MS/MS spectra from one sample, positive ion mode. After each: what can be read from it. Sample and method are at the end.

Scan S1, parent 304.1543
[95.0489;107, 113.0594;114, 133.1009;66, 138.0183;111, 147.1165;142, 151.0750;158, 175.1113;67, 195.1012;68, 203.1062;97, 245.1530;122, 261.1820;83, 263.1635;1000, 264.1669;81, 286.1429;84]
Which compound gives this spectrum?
Ion C17H22NO4+, likely [M+H]+ of C17H21NO4; structure open. Some main peaks are unassigned, so the spectrum may be mixed. RT 246 s.

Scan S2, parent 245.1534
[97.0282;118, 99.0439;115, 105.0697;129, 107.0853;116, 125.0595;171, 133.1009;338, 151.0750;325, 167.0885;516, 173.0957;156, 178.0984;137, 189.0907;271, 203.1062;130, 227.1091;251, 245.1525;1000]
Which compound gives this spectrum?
The ion is C16H21O2+. Estimated probability 0.99. RT 250 s.
Assigned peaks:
97.0282: C5H5O2+
99.0439: C5H7O2+
105.0697: C8H9+
107.0853: C8H11+
125.0595: C7H9O2+
151.0750: C9H11O2+
173.0957: C12H13O+
178.0984: C11H14O2+•
189.0907: C12H13O2+
203.1062: C13H15O2+
245.1525: precursor

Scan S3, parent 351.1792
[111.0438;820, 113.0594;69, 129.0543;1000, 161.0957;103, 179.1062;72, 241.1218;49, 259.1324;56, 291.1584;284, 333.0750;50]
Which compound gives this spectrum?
Tentative composition C19H27O6+. Estimated probability 0.79. RT 255 s.
Assigned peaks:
111.0438: C6H7O2+
113.0594: C6H9O2+
129.0543: C6H9O3+
161.0957: C11H13O+
179.1062: C11H15O2+
241.1218: C16H17O2+
259.1324: C16H19O3+
291.1584: C17H23O4+

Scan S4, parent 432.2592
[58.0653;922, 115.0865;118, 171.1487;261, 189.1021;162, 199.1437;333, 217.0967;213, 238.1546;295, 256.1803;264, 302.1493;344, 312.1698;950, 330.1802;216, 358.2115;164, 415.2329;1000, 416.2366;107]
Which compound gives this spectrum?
[M+NH4]+ of C22H30N4O4; a weak lead is Tentoxin, CC(C)CC1NC(=O)C(C)N(C)C(=O)CNC(=O)C(=Cc2ccccc2)N(C)C1=O or something close to it. Class: Carboxylic acids and derivatives. Estimated probability 0.66. RT 276 s.
Assigned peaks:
58.0653: C3H8N+
115.0865: C5H11N2O+
171.1487: C9H19N2O+
189.1021: C11H13N2O+
199.1437: C10H19N2O2+
217.0967: C12H13N2O2+
238.1546: C12H20N3O2+
256.1803: C16H22N3+
302.1493: C16H20N3O3+
312.1698: C18H22N3O2+
330.1802: C18H24N3O3+
358.2115: C20H28N3O3+
415.2329: C22H31N4O4+
Chance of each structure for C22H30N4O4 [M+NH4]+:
Tentoxin, CC(C)CC1NC(=O)C(C)N(C)C(=O)CNC(=O)C(=Cc2ccccc2)N(C)C1=O (0.66)
none of these (0.34)

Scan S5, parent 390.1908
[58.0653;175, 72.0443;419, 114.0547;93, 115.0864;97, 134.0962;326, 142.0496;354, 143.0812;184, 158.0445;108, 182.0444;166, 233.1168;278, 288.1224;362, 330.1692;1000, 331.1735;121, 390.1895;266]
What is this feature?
Ion C21H28NO6+, likely [M+H]+ of C21H27NO6; structure open. Estimated probability 0.90. RT 280 s.
Assigned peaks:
58.0653: C3H8N+
72.0443: C3H6NO+
114.0547: C5H8NO2+
134.0962: C9H12N+
142.0496: C6H8NO3+
158.0445: C6H8NO4+
182.0444: C8H8NO4+
233.1168: C14H17O3+
288.1224: C16H18NO4+
330.1692: C19H24NO4+
390.1895: precursor

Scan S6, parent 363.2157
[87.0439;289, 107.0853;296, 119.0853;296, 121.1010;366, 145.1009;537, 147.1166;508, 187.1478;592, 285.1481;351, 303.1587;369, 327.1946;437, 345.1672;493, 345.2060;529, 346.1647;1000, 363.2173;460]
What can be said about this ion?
Ion C21H31O5+, likely [M+H]+ of C21H30O5; structure open. Estimated probability 0.82. RT 252 s.
Assigned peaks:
87.0439: C4H7O2+
107.0853: C8H11+
119.0853: C9H11+
145.1009: C11H13+
187.1478: C14H19+
285.1481: C18H21O3+
303.1587: C18H23O4+
327.1946: C21H27O3+
345.2060: C21H29O4+
363.2173: precursor

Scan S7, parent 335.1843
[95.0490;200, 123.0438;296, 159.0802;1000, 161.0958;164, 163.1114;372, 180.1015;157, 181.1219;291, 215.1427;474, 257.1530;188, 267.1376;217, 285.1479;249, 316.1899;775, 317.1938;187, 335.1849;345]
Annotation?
Tentative composition C19H27O5+. Estimated probability 0.84. RT 281 s.
Assigned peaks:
95.0490: C6H7O+
123.0438: C7H7O2+
159.0802: C11H11O+
161.0958: C11H13O+
163.1114: C11H15O+
181.1219: C11H17O2+
215.1427: C15H19O+
257.1530: C17H21O2+
267.1376: C18H19O2+
285.1479: C18H21O3+
335.1849: precursor
Chance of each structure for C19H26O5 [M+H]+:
Methyl nortricycloalternarate, COC(=O)CCC(C)C1=CCC2(C)OC3=C(CC12)C(=O)CCC3O (0.14)
none of these (0.86)

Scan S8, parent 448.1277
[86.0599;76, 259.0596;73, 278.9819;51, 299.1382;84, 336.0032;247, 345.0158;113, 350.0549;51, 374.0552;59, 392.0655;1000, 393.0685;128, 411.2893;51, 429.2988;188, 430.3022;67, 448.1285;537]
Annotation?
Reads as metal adduct ion. Estimated probability 0.50. RT 272 s.

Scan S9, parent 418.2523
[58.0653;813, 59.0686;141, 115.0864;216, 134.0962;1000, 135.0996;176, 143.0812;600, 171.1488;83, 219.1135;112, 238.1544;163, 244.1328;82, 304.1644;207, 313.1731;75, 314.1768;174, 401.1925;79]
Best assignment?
Ion C22H33N4O4+, likely [M+H]+ of C22H32N4O4; structure open. Class: Carboxylic acids and derivatives. What was isolated is the M+1 isotope of that ion. Estimated probability 0.83. RT 272 s.

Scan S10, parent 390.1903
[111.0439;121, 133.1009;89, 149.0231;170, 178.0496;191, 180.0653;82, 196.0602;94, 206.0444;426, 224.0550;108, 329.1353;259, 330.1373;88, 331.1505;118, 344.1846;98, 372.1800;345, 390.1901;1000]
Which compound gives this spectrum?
Ion C21H28NO6+, likely [M+H]+ of C21H27NO6; structure open. Estimated probability 0.89. RT 252 s.
Assigned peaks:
111.0439: C6H7O2+
149.0231: C8H5O3+
178.0496: C9H8NO3+
180.0653: C9H10NO3+
196.0602: C9H10NO4+
206.0444: C10H8NO4+
224.0550: C10H10NO5+
344.1846: C20H26NO4+
372.1800: C21H26NO5+
390.1901: precursor

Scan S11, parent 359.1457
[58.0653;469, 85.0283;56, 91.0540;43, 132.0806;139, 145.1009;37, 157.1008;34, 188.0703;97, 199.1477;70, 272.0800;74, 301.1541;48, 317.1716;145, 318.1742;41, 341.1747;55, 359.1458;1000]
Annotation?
The ion is C18H24NaO6+. This ion alone may not settle the call. RT 248 s.

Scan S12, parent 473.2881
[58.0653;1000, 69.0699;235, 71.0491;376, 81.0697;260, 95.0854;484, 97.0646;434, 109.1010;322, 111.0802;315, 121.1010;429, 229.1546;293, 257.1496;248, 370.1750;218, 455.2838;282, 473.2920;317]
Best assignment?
The ion is C28H41O6+. This scan alone may not settle the call. Estimated probability 0.95. RT 257 s.
Assigned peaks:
69.0699: C5H9+
71.0491: C4H7O+
81.0697: C6H9+
95.0854: C7H11+
97.0646: C6H9O+
109.1010: C8H13+
111.0802: C7H11O+
473.2920: precursor

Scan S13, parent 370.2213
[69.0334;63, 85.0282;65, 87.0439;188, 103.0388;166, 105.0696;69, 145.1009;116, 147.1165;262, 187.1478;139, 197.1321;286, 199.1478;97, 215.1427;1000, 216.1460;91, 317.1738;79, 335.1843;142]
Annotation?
Tentative composition C19H32NO6+. Estimated probability 0.56. RT 267 s.
Assigned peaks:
69.0334: C4H5O+
85.0282: C4H5O2+
87.0439: C4H7O2+
103.0388: C4H7O3+
105.0696: C8H9+
145.1009: C11H13+
187.1478: C14H19+
197.1321: C15H17+
199.1478: C15H19+
317.1738: C19H25O4+
335.1843: C19H27O5+

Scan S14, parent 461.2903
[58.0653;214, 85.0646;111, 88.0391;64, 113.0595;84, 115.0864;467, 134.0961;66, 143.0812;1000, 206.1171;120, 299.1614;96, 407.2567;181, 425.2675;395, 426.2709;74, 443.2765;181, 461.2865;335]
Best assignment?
The ion is C27H41O6+. This scan alone may not settle the call. Some main peaks are unassigned, so the spectrum may be mixed. RT 255 s.

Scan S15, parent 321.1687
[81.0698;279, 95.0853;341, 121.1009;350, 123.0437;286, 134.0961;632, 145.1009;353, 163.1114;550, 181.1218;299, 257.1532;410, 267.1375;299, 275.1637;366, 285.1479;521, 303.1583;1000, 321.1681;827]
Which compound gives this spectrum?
Ion C18H25O5+, likely [M+H]+ of C18H24O5; structure open. Estimated probability 0.84. RT 262 s.
Assigned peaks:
81.0698: C6H9+
95.0853: C7H11+
123.0437: C7H7O2+
145.1009: C11H13+
163.1114: C11H15O+
181.1218: C11H17O2+
257.1532: C17H21O2+
267.1375: C18H19O2+
275.1637: C17H23O3+
285.1479: C18H21O3+
303.1583: C18H23O4+
321.1681: precursor

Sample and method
Species: Alternaria
MS platform: Q Exactive
Study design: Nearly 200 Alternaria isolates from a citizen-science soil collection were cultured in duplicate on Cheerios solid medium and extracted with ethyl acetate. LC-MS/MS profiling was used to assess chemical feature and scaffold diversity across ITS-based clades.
Extract: ethyl acetate
Material: fungal culture extract
Method: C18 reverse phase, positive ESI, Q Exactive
Time: 3 weeks
Study: Chemical and Genetic Fungal Diversity
